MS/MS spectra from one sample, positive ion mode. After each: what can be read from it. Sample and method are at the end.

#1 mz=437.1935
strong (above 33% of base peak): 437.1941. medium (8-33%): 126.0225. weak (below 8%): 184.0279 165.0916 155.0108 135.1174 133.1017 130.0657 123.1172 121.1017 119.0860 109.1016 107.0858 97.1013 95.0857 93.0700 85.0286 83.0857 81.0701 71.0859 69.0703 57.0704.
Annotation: Tentative composition C24H30NaO6+. A better scan would help confirm this. It comes off at 290 s.

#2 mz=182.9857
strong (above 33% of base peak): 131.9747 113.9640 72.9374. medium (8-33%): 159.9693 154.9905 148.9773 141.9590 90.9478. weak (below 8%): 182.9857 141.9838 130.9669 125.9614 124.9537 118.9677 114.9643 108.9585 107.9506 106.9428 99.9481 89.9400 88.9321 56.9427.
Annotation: Likely inorganic or metal-containing ion. It comes off at 288 s.

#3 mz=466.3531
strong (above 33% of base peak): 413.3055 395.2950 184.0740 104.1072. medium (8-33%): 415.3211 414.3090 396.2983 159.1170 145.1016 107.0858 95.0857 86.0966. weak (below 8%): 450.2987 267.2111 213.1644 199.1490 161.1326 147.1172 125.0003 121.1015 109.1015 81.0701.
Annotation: Fragments with one fitting formula: 159.1170 C12H15+, 145.1016 C11H13+, 104.1072 C5H14NO+, 95.0857 C7H11+, 86.0966 C5H12N+. It comes off at 293 s.

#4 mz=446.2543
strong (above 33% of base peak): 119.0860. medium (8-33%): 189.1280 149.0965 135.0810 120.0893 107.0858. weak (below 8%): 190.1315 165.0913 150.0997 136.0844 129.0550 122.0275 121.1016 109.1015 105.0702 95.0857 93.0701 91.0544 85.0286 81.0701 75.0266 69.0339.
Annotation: C25H36NO6+; most likely C25H32O6 as [M+NH4]+. No structure assigned. A better scan would help confirm this. It comes off at 290 s.
Ranked candidates for C25H32O6 [M+NH4]+: 0.12 Cc1ccc(C2OC(C(O)CO)C3OC(c4ccc(C)c(C)c4)OC(C)C3O2)cc1C | 0.08 Cc1ccc(C2OC3COC(c4ccc(C(C)C)cc4)OC3C(C(O)CO)O2)cc1C | 0.05 Cc1ccc(C2OCC3OC(c4ccc(C(C)C)cc4)OC(C(O)CO)C3O2)cc1C | 0.75 none of these

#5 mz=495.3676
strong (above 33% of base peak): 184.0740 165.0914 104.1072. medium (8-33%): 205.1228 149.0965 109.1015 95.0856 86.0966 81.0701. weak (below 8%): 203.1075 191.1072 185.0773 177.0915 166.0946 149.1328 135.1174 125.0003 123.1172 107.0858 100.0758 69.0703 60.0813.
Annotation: Fragments with one fitting formula: 149.0965 C10H13O+, 104.1072 C5H14NO+, 95.0856 C7H11+, 86.0966 C5H12N+, 81.0701 C6H9+. It comes off at 290 s.

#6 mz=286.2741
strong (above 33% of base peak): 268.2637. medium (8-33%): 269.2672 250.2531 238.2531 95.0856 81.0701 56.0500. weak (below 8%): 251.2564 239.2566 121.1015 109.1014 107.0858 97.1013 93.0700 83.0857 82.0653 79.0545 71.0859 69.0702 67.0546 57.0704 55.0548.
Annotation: Losses from the precursor: H2O to 268.2637, 2 H2O to 250.2531. C17H36NO2+; most likely C17H35NO2 as [M+H]+. No structure assigned. It comes off at 289 s.

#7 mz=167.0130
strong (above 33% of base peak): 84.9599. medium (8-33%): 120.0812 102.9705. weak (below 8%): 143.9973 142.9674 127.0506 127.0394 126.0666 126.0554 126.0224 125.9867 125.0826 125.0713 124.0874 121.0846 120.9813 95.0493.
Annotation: Likely calcium adduct ion: CaC5H7N2O2+. A better scan would help confirm this. It comes off at 289 s.

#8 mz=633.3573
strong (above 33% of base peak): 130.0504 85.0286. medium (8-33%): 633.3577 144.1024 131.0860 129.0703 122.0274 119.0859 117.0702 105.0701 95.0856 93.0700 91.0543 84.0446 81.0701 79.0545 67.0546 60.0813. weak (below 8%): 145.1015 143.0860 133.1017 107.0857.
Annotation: Fragments with one fitting formula: 130.0504 C5H8NO3+, 93.0700 C7H9+, 91.0543 C7H7+, 85.0286 C4H5O2+, 67.0546 C5H7+. Formula candidates: C34H53N2O7S+ (100% of fragment height). It comes off at 289 s.

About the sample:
Organism or sample type: Mus musculus
Acquired on: Q-Exactive
Preparation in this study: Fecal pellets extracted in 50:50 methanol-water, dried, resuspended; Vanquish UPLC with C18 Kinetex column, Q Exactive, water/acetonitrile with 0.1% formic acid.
Material: feces
Study: assorted dataset
Accession: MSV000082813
